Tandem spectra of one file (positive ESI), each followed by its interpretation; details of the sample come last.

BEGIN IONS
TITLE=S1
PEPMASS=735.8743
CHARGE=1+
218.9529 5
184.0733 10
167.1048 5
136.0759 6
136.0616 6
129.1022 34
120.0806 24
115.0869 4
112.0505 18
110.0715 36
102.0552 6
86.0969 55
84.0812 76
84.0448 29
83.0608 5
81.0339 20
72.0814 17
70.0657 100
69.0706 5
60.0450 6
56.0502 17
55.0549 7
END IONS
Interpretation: Low-mass fragments fit 120.0806 C8H10N+, 112.0505 C4H6N3O+, 102.0552 C4H8NO2+, 86.0969 C5H12N+, 84.0812 C5H10N+, 84.0448 C4H6NO+, 83.0608 C4H7N2+, 81.0339 C5H5O+, 72.0814 C4H10N+, 70.0657 C4H8N+, 69.0706 C5H9+, 60.0450 C2H6NO+, 56.0502 C3H6N+, 55.0549 C4H7+. No confident formula. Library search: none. Retention time: 6.2 min.

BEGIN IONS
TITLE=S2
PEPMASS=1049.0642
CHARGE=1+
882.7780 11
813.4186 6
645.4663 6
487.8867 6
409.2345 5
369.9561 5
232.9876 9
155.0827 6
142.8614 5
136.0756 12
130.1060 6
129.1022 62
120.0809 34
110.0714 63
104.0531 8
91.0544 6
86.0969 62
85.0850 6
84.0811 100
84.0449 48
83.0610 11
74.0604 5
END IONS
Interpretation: Low-mass fragments fit 120.0809 C8H10N+, 110.0714 C5H8N3+, 91.0544 C7H7+, 86.0969 C5H12N+, 84.0811 C5H10N+, 84.0449 C4H6NO+, 83.0610 C4H7N2+, 74.0604 C3H8NO+. No confident formula. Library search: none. Retention time: 6.2 min.

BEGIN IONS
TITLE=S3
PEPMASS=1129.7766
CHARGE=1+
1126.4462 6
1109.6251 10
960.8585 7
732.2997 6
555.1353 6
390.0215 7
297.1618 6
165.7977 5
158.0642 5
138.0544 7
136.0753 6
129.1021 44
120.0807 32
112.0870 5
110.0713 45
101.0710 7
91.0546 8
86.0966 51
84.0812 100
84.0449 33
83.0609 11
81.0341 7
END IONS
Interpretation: Low-mass fragments fit 120.0807 C8H10N+, 112.0870 C5H10N3+, 110.0713 C5H8N3+, 101.0710 C4H9N2O+, 91.0546 C7H7+, 86.0966 C5H12N+, 84.0812 C5H10N+, 84.0449 C4H6NO+, 83.0609 C4H7N2+, 81.0341 C5H5O+. No confident formula. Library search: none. Retention time: 6.2 min.

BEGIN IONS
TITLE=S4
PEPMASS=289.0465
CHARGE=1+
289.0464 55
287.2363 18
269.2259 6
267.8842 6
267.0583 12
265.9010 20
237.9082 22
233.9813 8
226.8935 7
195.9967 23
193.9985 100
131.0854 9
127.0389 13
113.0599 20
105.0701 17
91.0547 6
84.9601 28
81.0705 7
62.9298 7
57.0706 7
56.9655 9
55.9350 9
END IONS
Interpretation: Low-mass fragments fit 131.0854 C10H11+, 105.0701 C8H9+, 91.0547 C7H7+, 81.0705 C6H9+, 57.0706 C4H9+. Ranked ion formulas (unconfirmed): C11H14O7P+ 0.20. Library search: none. Retention time: 6.5 min.

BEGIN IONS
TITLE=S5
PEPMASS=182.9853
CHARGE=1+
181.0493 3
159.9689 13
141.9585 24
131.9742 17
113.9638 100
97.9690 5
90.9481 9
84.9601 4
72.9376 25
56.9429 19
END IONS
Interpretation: Reads as inorganic or metal-containing ion. Retention time: 7.5 min.

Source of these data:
Organism or sample type: Mus musculus
Mass spectrometer: Q Exactive Plus
Sample: treatment: infected, benznidazole; health: acute Chagas disease; time: 17 days after infection; strain: C3H/HeJ; method: C8 column, positive mode, Q Exactive Plus; material: liver
Study: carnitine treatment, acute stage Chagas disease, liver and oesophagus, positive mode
